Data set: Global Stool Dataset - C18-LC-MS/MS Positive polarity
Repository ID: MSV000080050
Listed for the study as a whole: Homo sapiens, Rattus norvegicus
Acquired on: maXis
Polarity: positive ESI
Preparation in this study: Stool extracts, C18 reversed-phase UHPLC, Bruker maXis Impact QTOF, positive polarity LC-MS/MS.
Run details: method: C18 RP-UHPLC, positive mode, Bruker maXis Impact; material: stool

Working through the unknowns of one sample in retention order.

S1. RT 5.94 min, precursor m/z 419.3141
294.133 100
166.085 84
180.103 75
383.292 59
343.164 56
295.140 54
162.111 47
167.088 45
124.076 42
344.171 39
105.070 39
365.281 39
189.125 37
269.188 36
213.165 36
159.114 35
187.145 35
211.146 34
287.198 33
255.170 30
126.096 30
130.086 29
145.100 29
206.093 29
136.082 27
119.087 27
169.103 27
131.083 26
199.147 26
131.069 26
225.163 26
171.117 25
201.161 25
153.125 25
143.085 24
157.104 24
Tentative composition C26H43O4+. Much of the strong signal is not assigned to this ion.

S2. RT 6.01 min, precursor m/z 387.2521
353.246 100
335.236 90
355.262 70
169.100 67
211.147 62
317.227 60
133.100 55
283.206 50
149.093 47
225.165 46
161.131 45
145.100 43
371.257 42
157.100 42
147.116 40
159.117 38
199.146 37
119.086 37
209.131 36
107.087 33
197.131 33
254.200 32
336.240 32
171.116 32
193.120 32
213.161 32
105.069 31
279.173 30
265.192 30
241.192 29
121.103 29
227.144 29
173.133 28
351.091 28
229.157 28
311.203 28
Tentative composition C24H35O4+.

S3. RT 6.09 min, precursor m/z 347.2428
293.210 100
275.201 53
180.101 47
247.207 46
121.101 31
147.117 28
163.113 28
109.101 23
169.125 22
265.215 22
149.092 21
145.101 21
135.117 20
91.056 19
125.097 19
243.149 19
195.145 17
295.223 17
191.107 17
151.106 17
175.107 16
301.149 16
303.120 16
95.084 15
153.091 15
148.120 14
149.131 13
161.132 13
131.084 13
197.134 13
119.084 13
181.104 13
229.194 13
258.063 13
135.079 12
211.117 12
Tentative composition C18H35O6+.

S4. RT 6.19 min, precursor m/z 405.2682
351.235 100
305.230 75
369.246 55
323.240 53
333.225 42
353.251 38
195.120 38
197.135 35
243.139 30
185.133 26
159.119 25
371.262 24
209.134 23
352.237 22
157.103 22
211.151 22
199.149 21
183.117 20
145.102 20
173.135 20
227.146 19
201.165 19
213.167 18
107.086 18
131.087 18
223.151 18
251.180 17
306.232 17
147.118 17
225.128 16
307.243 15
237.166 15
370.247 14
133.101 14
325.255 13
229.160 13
Neutral losses: 2 H2O to 369.246, 3 H2O to 351.235. Small ions: 133.101 C10H13+, 107.086 C8H11+.

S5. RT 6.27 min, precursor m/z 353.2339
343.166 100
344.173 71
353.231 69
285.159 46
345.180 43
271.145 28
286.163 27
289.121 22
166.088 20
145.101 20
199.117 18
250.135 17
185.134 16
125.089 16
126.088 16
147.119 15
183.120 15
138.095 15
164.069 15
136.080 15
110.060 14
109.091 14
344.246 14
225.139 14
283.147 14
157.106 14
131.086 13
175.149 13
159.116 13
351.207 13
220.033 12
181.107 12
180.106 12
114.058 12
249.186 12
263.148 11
Small ions: 159.116 C12H15+, 145.101 C11H13+, 131.086 C10H11+.

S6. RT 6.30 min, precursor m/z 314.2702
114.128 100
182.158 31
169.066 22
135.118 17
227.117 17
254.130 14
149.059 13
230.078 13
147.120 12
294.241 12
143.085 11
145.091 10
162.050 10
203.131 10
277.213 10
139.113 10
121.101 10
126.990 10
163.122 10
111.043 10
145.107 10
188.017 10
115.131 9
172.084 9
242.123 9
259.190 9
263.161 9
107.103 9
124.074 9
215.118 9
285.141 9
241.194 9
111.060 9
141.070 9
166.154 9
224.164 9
Tentative composition C18H36NO3+.

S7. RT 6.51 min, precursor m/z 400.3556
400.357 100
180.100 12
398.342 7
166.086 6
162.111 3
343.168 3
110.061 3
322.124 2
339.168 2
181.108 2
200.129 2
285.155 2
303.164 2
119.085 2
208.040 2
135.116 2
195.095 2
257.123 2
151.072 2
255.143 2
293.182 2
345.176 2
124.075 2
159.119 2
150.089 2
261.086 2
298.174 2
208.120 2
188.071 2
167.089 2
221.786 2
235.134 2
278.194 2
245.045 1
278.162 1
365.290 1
Tentative composition C27H46NO+. A better scan would help confirm this.

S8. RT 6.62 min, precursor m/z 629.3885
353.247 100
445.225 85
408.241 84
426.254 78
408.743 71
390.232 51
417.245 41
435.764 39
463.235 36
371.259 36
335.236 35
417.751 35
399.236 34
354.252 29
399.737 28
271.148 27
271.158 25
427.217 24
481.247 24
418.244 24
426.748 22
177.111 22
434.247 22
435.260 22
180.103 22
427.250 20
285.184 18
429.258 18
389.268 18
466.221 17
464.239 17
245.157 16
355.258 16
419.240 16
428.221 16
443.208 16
The ion is C33H57O11+. A better scan would help confirm this. Much of the strong signal is not assigned to this ion.

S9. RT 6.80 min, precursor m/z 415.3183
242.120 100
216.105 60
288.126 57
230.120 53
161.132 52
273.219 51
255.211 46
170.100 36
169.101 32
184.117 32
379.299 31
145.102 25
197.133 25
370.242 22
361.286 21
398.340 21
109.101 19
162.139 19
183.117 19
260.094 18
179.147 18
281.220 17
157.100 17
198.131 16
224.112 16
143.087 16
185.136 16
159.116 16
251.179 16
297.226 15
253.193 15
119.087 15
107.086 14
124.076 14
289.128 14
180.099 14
Tentative composition C27H43O3+. Much of the strong signal is not assigned to this ion.

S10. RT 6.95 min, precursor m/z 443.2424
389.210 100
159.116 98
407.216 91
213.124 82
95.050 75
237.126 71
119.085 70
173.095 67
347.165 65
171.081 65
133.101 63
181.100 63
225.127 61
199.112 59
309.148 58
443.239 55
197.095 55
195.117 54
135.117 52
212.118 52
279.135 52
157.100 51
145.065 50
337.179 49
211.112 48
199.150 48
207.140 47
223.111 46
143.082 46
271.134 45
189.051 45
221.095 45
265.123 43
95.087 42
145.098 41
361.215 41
Tentative composition C26H35O6+. Estimated probability 0.79.
Peak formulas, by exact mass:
443.239: precursor
389.210: C26H29O3+ (loss of 3 H2O)
361.215: C25H29O2+ (loss of CH6O4)
347.165: C23H23O3+ (loss of C3H12O3)
337.179: C22H25O3+
309.148: C20H21O3+
279.135: C19H19O2+
271.134: C17H19O3+
265.123: C18H17O2+
237.126: C17H17O+
225.127: C16H17O+
223.111: C16H15O+
221.095: C16H13O+
212.118: C15H16O+•
211.112: C15H15O+
199.112: C14H15O+
197.095: C14H13O+
195.117: C15H15+
181.100: C14H13+
173.095: C12H13O+
159.116: C12H15+
157.100: C12H13+
145.065: C10H9O+
135.117: C10H15+
133.101: C10H13+
119.085: C9H11+

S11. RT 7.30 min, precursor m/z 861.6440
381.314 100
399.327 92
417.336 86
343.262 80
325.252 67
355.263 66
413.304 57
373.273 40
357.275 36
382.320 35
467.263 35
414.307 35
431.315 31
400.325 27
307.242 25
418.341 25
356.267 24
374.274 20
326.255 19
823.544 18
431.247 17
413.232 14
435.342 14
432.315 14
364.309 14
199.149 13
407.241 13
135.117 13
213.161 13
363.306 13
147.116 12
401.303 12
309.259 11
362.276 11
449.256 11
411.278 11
Small ions: 147.116 C11H15+, 135.117 C10H15+.

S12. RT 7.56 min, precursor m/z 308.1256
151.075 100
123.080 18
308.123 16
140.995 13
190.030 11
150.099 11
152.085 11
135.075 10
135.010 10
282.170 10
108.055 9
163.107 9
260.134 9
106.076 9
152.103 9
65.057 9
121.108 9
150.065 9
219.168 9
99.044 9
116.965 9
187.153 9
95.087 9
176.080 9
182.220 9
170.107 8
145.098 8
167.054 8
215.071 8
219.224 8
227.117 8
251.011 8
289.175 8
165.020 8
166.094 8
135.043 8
Tentatively Piperine, O=C(C=CC=Cc1ccc2c(c1)OCO2)N1CCCCC1 (C17H19NO3, [M+Na]+). Another ion of the same compound would help confirm this. Estimated probability 0.53.
Peak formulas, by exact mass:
308.123: precursor
215.071: C13H11O3+ (loss of C4H8NNa)
151.075: C9H11O2+
135.043: C8H7O2+
123.080: C8H11O+
99.044: C5H7O2+

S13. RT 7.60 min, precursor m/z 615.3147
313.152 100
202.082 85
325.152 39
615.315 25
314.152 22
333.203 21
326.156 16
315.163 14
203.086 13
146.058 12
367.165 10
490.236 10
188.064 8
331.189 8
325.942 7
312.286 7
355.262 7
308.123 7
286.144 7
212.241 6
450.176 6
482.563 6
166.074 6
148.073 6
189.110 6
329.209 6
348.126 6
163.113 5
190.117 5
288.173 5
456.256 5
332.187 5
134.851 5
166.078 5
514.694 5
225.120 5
Tentatively Urobilinogen, CCC1=C(C)C(Cc2[nH]c(Cc3[nH]c(CC4NC(=O)C(C)=C4CC)c(C)c3CCC(=O)O)c(CCC(=O)O)c2C)NC1=O (C33H44N4O6, [M+Na]+). Likely class: Tetrapyrroles and derivatives. Estimated probability 0.51.
Structure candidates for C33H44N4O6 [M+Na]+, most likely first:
Urobilinogen, CCC1=C(C)C(Cc2[nH]c(Cc3[nH]c(CC4NC(=O)C(C)=C4CC)c(C)c3CCC(=O)O)c(CCC(=O)O)c2C)NC1=O, p=0.51
CCC1=C(C)C(Cc2[nH]c(Cc3[nH]c(CC4NC(=O)C(CC)=C4C)c(C)c3CCC(=O)O)c(CCC(=O)O)c2C)NC1=O, p=0.16
other, p=0.33
Peak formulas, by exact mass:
615.315: precursor
286.144: C17H20NO3+
190.117: C7H16N3O3+
189.110: C8H14N4Na+
188.064: C4H11N3NaO4+
148.073: C7H11NNaO+
146.058: C7H9NNaO+

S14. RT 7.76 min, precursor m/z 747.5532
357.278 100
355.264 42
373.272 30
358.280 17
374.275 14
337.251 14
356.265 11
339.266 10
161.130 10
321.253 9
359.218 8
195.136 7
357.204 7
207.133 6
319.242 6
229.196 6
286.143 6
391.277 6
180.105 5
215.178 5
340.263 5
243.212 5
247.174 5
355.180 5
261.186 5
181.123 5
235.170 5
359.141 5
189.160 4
Tentatively CC(CCC(=O)O)C1CCC2C3C(O)CC4CC(OC(=O)CCC(C)C5CCC6C7C(O)CC8CC(O)CCC8(C)C7CC(O)C56C)CCC4(C)C3CCC12C or a related isomer (C48H78O8, [M+H-2H2O]+). Estimated probability 0.50.
Peak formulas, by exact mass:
373.272: C24H37O3+
359.218: C22H31O4+
357.278: C24H37O2+
357.204: C22H29O4+
355.264: C24H35O2+
339.266: C24H35O+
337.251: C24H33O+
319.242: C24H31+
261.186: C17H25O2+
235.170: C15H23O2+
215.178: C16H23+
181.123: C11H17O2+

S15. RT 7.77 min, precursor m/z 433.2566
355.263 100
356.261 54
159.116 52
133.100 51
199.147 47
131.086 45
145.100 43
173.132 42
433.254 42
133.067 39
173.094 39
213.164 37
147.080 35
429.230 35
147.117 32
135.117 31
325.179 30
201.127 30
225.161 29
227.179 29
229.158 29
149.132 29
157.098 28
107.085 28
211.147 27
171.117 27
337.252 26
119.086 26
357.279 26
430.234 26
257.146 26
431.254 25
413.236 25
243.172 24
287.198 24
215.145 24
Neutral losses: C6H10O4 to 287.198. Small ions: 171.117 C13H15+, 149.132 C11H17+, 147.117 C11H15+, 135.117 C10H15+, 131.086 C10H11+, 119.086 C9H11+, 107.085 C8H11+.

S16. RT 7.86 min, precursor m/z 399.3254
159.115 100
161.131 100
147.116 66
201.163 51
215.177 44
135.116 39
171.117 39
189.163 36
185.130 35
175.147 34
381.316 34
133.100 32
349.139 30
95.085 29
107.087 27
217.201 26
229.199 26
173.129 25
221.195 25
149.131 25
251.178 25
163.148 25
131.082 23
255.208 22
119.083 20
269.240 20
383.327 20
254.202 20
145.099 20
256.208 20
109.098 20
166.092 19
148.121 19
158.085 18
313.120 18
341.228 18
The ion is C27H43O2+. Much of the strong signal is not assigned to this ion.
